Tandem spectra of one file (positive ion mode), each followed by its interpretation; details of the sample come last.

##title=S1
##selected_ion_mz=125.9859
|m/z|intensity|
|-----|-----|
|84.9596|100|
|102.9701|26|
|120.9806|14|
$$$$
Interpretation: Reads as calcium adduct ion (CaC3H4NO2+). Estimated probability 0.65. Retention 2.9 min.

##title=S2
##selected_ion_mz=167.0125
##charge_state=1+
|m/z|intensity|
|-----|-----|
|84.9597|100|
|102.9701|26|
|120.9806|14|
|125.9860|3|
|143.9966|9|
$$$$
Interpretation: Reads as inorganic or metal-containing ion. Estimated probability 0.80. Retention 2.9 min.

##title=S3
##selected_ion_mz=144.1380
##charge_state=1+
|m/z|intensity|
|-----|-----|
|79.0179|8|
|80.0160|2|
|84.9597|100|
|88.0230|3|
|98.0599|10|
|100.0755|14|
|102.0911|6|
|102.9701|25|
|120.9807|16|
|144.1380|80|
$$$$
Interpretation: Ion formula C8H18NO+; adduct and structure open. A better scan would help confirm this. Some main peaks are unassigned, so the spectrum may be mixed. Retention 2.9 min.

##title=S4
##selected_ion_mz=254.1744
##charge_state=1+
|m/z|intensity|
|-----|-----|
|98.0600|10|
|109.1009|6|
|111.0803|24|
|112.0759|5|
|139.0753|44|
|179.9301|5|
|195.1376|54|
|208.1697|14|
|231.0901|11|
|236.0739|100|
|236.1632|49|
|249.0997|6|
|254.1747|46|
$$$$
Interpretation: Ion formula C14H24NO3+; adduct and structure open. A better scan would help confirm this. Estimated probability 0.97. Retention 2.9 min.
Peaks: m/z 98.0600 C5H8NO+ (loss of C9H16O2); m/z 109.1009 C8H13+ (loss of C6H11NO3); m/z 111.0803 C7H11O+ (loss of C7H13NO2); m/z 112.0759 C6H10NO+ (loss of C8H14O2); m/z 139.0753 C8H11O2+ (loss of C6H13NO); m/z 195.1376 C12H19O2+ (loss of C2H5NO); m/z 208.1697 C13H22NO+ (loss of CH2O2); m/z 236.1632 C14H22NO2+ (loss of H2O); m/z 254.1747 C14H24NO3+ (precursor)
Candidates for C14H23NO3 [M+H]+, with the chance of each: CC(C)C1CC(C2CC(C(C)C)C(=O)O2)NC1=O: 7%; Myxofacycline B, CCCCCCCc1cc(CCCC(=O)O)no1: 4%; not listed: 89%

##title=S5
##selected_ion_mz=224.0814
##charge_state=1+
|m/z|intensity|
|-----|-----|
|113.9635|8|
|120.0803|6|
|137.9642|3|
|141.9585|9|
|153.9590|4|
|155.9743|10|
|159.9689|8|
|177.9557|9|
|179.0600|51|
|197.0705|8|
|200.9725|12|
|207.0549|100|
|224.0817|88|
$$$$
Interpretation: Likely phenazine-1-carboxamide, NC(=O)c1cccc2nc3ccccc3nc12 (C13H9N3O, [M+H]+). Estimated probability 0.86. Retention 3.0 min.
Peaks: m/z 179.0600 C12H7N2+ (loss of CH3NO); m/z 197.0705 C12H9N2O+ (loss of HCN); m/z 207.0549 C13H7N2O+ (loss of NH3); m/z 224.0817 C13H10N3O+ (precursor)
Candidates for C13H9N3O [M+H]+, with the chance of each: phenazine-1-carboxamide, NC(=O)c1cccc2nc3ccccc3nc12: 86%; not listed: 14%

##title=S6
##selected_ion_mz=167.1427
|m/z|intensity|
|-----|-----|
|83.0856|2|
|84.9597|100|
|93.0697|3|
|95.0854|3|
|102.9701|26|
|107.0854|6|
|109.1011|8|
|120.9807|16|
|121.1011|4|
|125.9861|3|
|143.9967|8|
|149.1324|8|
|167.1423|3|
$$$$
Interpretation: Ion formula C11H19O+; adduct and structure open. Some main peaks are unassigned, so the spectrum may be mixed. Retention 3.0 min.

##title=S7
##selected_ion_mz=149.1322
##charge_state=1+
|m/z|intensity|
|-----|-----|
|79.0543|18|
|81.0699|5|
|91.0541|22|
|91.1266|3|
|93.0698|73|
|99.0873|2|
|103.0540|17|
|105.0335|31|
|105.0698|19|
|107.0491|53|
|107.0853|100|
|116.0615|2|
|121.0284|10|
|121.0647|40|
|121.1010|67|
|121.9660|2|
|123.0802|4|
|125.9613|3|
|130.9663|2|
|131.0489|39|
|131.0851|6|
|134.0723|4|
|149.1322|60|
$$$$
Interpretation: Ion formula C11H17+; adduct and structure open. A better scan would help confirm this. Estimated probability 0.98. Retention 3.0 min.
Peaks: m/z 79.0543 C6H7+ (loss of C5H10); m/z 81.0699 C6H9+ (loss of C5H8); m/z 91.0541 C7H7+ (loss of C4H10); m/z 93.0698 C7H9+ (loss of C4H8); m/z 105.0698 C8H9+ (loss of C3H8); m/z 107.0853 C8H11+ (loss of C3H6); m/z 121.1010 C9H13+ (loss of C2H4); m/z 149.1322 C11H17+ (precursor)

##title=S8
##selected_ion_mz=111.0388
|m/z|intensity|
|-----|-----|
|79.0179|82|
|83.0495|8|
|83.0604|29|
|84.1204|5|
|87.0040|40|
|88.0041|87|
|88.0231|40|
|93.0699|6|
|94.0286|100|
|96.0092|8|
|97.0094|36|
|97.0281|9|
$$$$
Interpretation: Not annotated. Retention 3.0 min.

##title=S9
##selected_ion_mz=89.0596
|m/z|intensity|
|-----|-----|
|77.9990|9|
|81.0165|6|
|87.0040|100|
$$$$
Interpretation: Tentative composition C4H9O2+. A better scan would help confirm this. Retention 3.1 min.

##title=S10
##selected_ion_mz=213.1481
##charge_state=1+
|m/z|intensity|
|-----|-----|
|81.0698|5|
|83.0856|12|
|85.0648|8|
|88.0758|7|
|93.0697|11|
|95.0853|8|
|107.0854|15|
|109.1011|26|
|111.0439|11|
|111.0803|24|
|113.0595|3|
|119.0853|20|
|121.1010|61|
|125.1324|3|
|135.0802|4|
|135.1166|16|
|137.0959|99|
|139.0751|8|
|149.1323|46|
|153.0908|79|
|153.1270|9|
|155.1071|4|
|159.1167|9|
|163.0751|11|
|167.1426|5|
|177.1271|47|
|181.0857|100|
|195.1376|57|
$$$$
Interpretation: Ion C12H21O3+, likely [M+H]+ of C12H20O3; structure open. Estimated probability 0.96. Retention 3.1 min.
Peaks: m/z 81.0698 C6H9+ (loss of C6H12O3); m/z 83.0856 C6H11+ (loss of C6H10O3); m/z 85.0648 C5H9O+ (loss of C7H12O2); m/z 93.0697 C7H9+ (loss of C5H12O3); m/z 95.0853 C7H11+ (loss of C5H10O3); m/z 107.0854 C8H11+ (loss of C4H10O3); m/z 109.1011 C8H13+ (loss of C4H8O3); m/z 111.0439 C6H7O2+ (loss of C6H14O); m/z 111.0803 C7H11O+ (loss of C5H10O2); m/z 119.0853 C9H11+ (loss of C3H10O3); m/z 121.1010 C9H13+ (loss of C3H8O3); m/z 135.0802 C9H11O+ (loss of C3H10O2); m/z 135.1166 C10H15+ (loss of C2H6O3); m/z 137.0959 C9H13O+ (loss of C3H8O2); m/z 139.0751 C8H11O2+ (loss of C4H10O); m/z 149.1323 C11H17+ (loss of CH2O2 + H2O); m/z 153.0908 C9H13O2+ (loss of C3H8O); m/z 153.1270 C10H17O+ (loss of C2H4O2); m/z 155.1071 C9H15O2+ (loss of C3H6O); m/z 159.1167 C12H15+ (loss of 3 H2O); m/z 167.1426 C11H19O+ (loss of CH2O2); m/z 177.1271 C12H17O+ (loss of 2 H2O); m/z 195.1376 C12H19O2+ (loss of H2O)

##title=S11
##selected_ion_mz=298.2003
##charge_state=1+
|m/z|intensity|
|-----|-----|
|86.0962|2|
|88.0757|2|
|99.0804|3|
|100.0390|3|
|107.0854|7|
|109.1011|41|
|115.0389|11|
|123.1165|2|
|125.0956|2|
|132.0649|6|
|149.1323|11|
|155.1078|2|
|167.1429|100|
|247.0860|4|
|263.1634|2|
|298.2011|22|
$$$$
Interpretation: Tentative composition C16H28NO4+. Estimated probability 0.85. Retention 3.2 min.
Peaks: m/z 107.0854 C8H11+ (loss of C8H17NO4); m/z 109.1011 C8H13+ (loss of C8H15NO4); m/z 115.0389 C5H7O3+ (loss of C11H21NO); m/z 132.0649 C5H10NO3+ (loss of C11H18O); m/z 149.1323 C11H17+ (loss of C5H11NO4); m/z 167.1429 C11H19O+ (loss of C5H9NO3); m/z 298.2011 C16H28NO4+ (precursor)

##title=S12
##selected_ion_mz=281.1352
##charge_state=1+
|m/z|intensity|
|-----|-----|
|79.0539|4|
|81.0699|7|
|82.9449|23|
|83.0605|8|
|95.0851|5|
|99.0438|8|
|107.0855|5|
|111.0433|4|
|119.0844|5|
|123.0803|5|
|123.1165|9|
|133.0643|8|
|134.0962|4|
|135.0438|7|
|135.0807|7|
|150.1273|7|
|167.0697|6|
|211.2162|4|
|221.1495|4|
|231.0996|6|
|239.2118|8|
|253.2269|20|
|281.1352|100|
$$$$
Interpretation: Ion formula C13H22NaO5+; adduct and structure open. Another ion of the same compound would help confirm this. Retention 3.2 min.

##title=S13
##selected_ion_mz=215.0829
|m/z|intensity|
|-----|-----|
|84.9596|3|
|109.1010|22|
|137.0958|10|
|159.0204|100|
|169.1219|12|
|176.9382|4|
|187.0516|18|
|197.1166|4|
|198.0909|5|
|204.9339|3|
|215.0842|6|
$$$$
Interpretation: [M+H]+ of C10H15O3P; best candidate, uncertain: diethoxyphosphorylbenzene, CCOP(=O)(OCC)c1ccccc1. Estimated probability 0.53. Retention 3.2 min.
Peaks: m/z 109.1010 C8H13+ (loss of C2H3O3P); m/z 159.0204 C6H8O3P+ (loss of C4H8); m/z 187.0516 C8H12O3P+ (loss of C2H4); m/z 215.0842 C10H16O3P+ (precursor)
Candidates for C10H15O3P [M+H]+, with the chance of each: diethoxyphosphorylbenzene, CCOP(=O)(OCC)c1ccccc1: 53%; not listed: 47%

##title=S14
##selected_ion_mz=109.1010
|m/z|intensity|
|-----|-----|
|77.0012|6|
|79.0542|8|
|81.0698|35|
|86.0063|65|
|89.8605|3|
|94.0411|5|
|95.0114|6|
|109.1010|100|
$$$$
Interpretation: Ion formula C8H13+; adduct and structure open. A better scan would help confirm this. Retention 3.2 min.

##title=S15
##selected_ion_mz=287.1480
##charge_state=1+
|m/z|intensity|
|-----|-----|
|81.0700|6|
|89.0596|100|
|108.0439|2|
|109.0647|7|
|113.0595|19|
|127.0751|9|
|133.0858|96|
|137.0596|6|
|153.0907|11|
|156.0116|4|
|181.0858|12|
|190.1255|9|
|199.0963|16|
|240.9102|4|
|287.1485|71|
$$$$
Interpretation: Tentative composition C14H23O6+. The call may need more than this one scan. Estimated probability 0.66. Retention 3.2 min.
Peaks: m/z 81.0700 C6H9+; m/z 89.0596 C4H9O2+ (loss of C10H14O4); m/z 109.0647 C7H9O+ (loss of C7H14O5); m/z 113.0595 C6H9O2+ (loss of C8H14O4); m/z 127.0751 C7H11O2+ (loss of C7H12O4); m/z 133.0858 C6H13O3+ (loss of C8H10O3); m/z 137.0596 C8H9O2+ (loss of C6H14O4); m/z 153.0907 C9H13O2+ (loss of C5H10O4); m/z 181.0858 C10H13O3+ (loss of C4H10O3); m/z 199.0963 C10H15O4+ (loss of C4H8O2); m/z 287.1485 C14H23O6+ (precursor)

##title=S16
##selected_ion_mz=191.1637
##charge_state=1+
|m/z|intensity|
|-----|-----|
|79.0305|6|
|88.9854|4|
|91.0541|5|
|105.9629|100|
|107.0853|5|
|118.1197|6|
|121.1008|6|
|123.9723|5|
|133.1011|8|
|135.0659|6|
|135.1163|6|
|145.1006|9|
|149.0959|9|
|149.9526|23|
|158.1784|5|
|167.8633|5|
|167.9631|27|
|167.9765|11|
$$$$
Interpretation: No confident match or formula. Retention 3.3 min.

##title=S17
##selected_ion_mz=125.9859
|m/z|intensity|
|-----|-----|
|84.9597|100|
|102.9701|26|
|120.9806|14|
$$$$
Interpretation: Reads as calcium adduct ion (CaC3H4NO2+). Estimated probability 0.65. Retention 3.3 min.

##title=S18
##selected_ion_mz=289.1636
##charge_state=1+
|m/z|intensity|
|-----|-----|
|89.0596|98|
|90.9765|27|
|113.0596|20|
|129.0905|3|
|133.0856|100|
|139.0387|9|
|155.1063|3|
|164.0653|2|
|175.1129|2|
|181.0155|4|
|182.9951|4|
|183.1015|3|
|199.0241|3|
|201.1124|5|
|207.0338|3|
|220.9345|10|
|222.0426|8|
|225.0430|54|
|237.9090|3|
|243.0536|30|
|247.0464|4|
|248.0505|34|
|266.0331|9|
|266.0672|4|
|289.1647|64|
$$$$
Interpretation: Ion C14H25O6+, likely [M+H]+ of C14H24O6; structure open. Likely class: Carboxylic acids and derivatives. A better scan would help confirm this. Estimated probability 0.88. Retention 3.3 min.
Peaks: m/z 89.0596 C4H9O2+; m/z 113.0596 C6H9O2+ (loss of C8H16O4); m/z 133.0856 C6H13O3+ (loss of C8H12O3); m/z 139.0387 C7H7O3+ (loss of C7H18O3); m/z 201.1124 C10H17O4+ (loss of C4H8O2); m/z 289.1647 C14H25O6+ (precursor)

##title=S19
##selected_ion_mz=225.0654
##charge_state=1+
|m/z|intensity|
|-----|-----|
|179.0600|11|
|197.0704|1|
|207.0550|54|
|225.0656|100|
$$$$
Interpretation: Likely phenazine-1-carboxylic acid, O=C(O)c1cccc2nc3ccccc3nc12 (C13H8N2O2, [M+H]+). Estimated probability 0.90. Retention 3.3 min.
Peaks: m/z 179.0600 C12H7N2+ (loss of CH2O2); m/z 207.0550 C13H7N2O+ (loss of H2O); m/z 225.0656 C13H9N2O2+ (precursor)
Candidates for C13H8N2O2 [M+H]+, with the chance of each: phenazine-1-carboxylic acid, O=C(O)c1cccc2nc3ccccc3nc12: 90%; not listed: 10%

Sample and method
Species: Homo sapiens
MS platform: Q Exactive
Sample: clinical group: no disease reported; method: C18 reverse phase, ESI positive, Q Exactive; material: tooth powder; extract: methanol-water (1:1)
Study: phase2 1000 teeth
